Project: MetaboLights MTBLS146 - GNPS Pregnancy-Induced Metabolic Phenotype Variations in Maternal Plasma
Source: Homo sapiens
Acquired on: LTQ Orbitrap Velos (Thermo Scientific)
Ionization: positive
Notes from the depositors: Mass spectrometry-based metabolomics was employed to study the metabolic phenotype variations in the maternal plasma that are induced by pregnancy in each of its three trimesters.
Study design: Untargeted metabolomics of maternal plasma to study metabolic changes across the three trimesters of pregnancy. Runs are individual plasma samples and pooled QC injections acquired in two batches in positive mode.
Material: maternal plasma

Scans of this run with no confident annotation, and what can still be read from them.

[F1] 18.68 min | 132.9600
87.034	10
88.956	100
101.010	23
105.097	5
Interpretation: Likely inorganic or metal-containing ion. A better scan would help confirm this.

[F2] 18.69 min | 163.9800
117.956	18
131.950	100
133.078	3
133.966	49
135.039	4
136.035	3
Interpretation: Likely inorganic or metal-containing ion. A better scan would help confirm this.

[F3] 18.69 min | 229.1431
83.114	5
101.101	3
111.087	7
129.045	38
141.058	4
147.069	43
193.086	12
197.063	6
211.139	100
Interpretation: Composition C12H21O4+; not identified further. A better scan would help confirm this. Some main peaks are unassigned, so the spectrum may be mixed.

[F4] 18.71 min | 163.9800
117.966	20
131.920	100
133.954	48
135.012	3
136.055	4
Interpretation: Likely inorganic or metal-containing ion.

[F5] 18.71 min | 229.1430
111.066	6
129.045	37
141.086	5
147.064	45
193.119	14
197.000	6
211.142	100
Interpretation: Ion formula probably C12H21O4+. A better scan would help confirm this. Some main peaks are unassigned, so the spectrum may be mixed.

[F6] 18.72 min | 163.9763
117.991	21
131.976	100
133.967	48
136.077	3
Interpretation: Likely inorganic or metal-containing ion. A better scan would help confirm this.

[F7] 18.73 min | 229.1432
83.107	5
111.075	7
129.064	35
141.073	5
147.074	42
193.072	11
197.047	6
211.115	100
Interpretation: Ion formula probably C12H21O4+. A better scan would help confirm this. Some main peaks are unassigned, so the spectrum may be mixed.

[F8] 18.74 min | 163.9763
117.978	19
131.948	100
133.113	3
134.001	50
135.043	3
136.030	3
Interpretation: Likely inorganic or metal-containing ion. A better scan would help confirm this.
